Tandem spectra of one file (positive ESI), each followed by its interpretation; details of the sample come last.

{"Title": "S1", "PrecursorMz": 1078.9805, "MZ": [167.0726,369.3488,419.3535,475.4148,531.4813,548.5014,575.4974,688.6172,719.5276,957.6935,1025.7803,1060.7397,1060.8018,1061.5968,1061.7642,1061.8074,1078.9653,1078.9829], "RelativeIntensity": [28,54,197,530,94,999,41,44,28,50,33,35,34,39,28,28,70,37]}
Ion formula probably C70H128NO6+. Another ion of the same compound would help confirm this. It comes off at 497 s.

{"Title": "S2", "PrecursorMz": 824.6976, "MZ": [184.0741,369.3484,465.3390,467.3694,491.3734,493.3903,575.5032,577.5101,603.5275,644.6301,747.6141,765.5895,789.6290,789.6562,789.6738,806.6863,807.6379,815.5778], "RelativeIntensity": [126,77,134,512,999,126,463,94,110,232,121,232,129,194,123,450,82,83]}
Mass differences fit H2O to 806.6863. Ion formula probably C49H94NO8+. The call may need more than this one scan. It comes off at 492 s.

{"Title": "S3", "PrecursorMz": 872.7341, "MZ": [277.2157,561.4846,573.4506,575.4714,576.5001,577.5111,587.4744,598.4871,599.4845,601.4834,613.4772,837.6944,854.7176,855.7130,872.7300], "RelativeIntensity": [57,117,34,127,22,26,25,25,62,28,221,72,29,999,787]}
Mass differences fit NH3 to 855.7130. Fragments: 855.7130 C54H95O7+, 837.6944 C54H93O6+, 575.4714 C36H63O5+, 561.4846 C36H65O4+. Ion C54H98NO7+, likely [M+NH4]+ of C54H94O7; structure open. It comes off at 545 s.

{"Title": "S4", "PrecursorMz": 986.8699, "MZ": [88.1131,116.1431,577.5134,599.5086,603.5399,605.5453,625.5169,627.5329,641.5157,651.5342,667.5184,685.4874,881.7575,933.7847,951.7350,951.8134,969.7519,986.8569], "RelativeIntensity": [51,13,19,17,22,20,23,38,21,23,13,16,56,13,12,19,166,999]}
Fragments with one fitting formula: 116.1431 C7H18N+, 88.1131 C5H14N+. It comes off at 566 s.

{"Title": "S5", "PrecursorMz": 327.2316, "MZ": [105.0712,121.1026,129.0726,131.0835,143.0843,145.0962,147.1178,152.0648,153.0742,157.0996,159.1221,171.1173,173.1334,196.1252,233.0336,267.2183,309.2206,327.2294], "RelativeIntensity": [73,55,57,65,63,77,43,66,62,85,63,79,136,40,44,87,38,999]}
Mass differences fit H2O to 309.2206. Fragments with one fitting formula: 173.1334 C13H17+, 171.1173 C13H15+, 147.1178 C11H15+. It comes off at 552 s.

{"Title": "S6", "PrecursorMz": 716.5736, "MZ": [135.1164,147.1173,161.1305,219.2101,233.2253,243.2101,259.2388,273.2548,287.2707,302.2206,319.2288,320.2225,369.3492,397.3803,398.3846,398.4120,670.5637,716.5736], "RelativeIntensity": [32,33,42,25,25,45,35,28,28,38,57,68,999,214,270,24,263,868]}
Ranked ion formulas (unconfirmed): C39H78N3O8+ (score 0.14, explains 96%). It comes off at 586 s.

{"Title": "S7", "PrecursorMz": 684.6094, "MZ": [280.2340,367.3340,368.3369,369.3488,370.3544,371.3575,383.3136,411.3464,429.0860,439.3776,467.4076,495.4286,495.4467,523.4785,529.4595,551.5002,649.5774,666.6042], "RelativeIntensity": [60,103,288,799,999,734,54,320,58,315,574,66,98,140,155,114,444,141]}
Main product ions: 649.5774 C41H77O5+, 467.4076 C29H55O4+, 411.3464 C25H47O4+. Ion formula C41H82NO6+; adduct and structure open. It comes off at 549 s.

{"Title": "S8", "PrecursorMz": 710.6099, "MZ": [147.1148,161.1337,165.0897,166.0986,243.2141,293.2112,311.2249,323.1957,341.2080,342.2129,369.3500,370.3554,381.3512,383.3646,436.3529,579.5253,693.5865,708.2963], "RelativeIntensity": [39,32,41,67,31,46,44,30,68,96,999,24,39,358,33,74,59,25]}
Fragment formulas: 693.5865 C46H77O4+, 369.3500 C27H45+. Ion C46H80NO4+, likely [M+NH4]+ of C46H76O4; structure open. It comes off at 542 s.

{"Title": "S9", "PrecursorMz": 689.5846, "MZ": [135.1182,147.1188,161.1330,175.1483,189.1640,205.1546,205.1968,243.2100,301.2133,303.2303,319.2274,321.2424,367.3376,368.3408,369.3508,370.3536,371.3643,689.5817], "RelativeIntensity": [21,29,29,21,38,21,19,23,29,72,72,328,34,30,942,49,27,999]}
Assigned ions: 369.3508 C27H45+, 321.2424 C20H33O3+, 303.2303 C20H31O2+. Ion formula probably C47H77O3+. It comes off at 578 s.
Possible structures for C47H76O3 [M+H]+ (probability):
- 15% CCCc1oc(C=CCCCCCCCCC(=O)OC2CCC3(C)C(=CCC4C3CCC3(C)C(C(C)CCCC(C)C)CCC43)C2)c(C)c1C
- 85% other

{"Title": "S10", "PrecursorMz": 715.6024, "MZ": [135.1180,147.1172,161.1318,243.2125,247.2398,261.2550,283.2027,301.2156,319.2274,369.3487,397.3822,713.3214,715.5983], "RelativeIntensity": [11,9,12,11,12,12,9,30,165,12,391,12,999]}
Ion C47H80NaO3+, likely [M+Na]+ of C47H80O3; structure open. Likely class: Steroids and steroid derivatives. Another ion of the same compound would help confirm this. It comes off at 578 s.

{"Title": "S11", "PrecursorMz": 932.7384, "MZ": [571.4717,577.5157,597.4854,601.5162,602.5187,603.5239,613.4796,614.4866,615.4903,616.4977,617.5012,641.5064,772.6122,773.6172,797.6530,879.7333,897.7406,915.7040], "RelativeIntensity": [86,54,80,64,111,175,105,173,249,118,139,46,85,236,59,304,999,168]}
Ion formula probably C57H99NNaO7+. Another ion of the same compound would help confirm this. It comes off at 517 s.

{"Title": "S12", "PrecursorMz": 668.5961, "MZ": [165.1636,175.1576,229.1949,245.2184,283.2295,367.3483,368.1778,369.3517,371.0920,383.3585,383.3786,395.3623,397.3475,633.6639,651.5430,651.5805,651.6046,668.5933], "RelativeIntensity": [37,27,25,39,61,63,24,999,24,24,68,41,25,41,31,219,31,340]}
A weak lead: CE 17:2;O, C44H74O3, [M+NH4]+. It comes off at 583 s.

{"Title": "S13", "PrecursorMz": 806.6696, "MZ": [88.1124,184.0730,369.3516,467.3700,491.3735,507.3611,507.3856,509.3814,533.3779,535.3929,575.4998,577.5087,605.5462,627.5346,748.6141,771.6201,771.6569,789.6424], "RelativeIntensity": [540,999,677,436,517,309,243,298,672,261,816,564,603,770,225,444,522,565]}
Mass differences fit NH3 to 789.6424. Fragments with one fitting formula: 88.1124 C5H14N+. It comes off at 492 s.

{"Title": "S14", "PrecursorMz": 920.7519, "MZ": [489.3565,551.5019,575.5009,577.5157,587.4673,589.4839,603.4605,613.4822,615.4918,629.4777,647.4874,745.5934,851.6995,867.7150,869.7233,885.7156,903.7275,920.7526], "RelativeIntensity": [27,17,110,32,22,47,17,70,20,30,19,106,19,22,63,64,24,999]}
Mass differences fit NH3 to 903.7275, H2O + NH3 to 885.7156. Main product ions: 885.7156 C55H97O8+, 745.5934 C46H81O7+, 575.5009 C37H67O4+. Ion formula probably C55H102NO9+. Likely class: Glycerolipids. It comes off at 508 s.

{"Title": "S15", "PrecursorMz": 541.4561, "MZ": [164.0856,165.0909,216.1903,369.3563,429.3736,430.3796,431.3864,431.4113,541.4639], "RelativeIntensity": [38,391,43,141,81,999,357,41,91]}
Ranked ion formulas (unconfirmed): C31H61N2O5+ (score 0.50, explains 75%). It comes off at 526 s.

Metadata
Sample origin: Rattus norvegicus
Material: plasma
Genotype: low capacity runner
Treatment: ad libitum feeding
Feeding state: Fast
Time: 52 weeks of diet
Method: reversed phase LC-QTOF
Study: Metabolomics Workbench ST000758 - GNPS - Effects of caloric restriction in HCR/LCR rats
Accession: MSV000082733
